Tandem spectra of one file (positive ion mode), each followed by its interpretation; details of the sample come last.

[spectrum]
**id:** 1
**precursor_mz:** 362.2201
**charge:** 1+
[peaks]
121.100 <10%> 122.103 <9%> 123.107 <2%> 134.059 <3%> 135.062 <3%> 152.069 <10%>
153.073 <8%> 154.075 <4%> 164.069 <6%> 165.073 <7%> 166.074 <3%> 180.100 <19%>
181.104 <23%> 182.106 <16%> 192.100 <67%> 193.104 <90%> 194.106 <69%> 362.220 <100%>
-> Ion formula probably C21H30NO4+. The selected precursor is its M+2 isotope peak. It comes off at 5.3 min.

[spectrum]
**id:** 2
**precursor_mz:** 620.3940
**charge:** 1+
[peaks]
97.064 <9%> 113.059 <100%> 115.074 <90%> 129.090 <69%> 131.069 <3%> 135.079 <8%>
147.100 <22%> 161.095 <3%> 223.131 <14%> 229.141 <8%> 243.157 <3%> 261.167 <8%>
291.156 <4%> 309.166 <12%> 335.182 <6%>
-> Tentative formulas, best first: C31H58NO11+ (score 0.61, explains 98%). The first would be C31H54O11 as [M+NH4]+. Assuming C31H58NO11+: peaks explained: 335.182 C19H27O5+, 309.166 C17H25O5+, 291.156 C17H23O4+, 261.167 C13H25O5+, 229.141 C12H21O4+, 223.131 C13H19O3+, 147.100 C7H15O3+, 135.079 C9H11O+, 129.090 C7H13O2+, 115.074 C6H11O2+, 113.059 C6H9O2+, 97.064 C6H9O+. It comes off at 5.3 min.

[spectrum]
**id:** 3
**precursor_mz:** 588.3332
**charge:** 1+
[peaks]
85.101 <3%> 87.043 <5%>(C4H7O2+) 89.059 <14%>(C4H9O2+) 90.062 <3%> 97.064 <5%>(C6H9O+) 113.059 <26%>(C6H9O2+)
115.074 <30%>(C6H11O2+) 133.085 <7%>(C6H13O3+) 134.088 <2%> 135.079 <3%> 143.069 <100%>(C7H11O3+) 171.100 <3%>
173.094 <3%> 174.098 <2%> 183.100 <15%>(C10H15O3+) 211.095 <26%>(C11H15O4+) 239.126 <3%> 257.136 <4%>
325.161 <9%>(C17H25O6+) 371.203 <4%> 439.229 <4%>(C23H35O8+ (loss of C6H15NO3)) 485.273 <3%> 553.296 <26%>(C29H45O10+ (loss of H2O + NH3))
-> Ion formula probably C29H50NO11+. It comes off at 5.4 min.

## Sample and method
Species: Homo sapiens
Instrument: Q Exactive
Sample: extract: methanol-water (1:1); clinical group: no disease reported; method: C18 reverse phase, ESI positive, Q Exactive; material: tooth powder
Project: phase2 1000 teeth
Tags: Teeth, Stains
MassIVE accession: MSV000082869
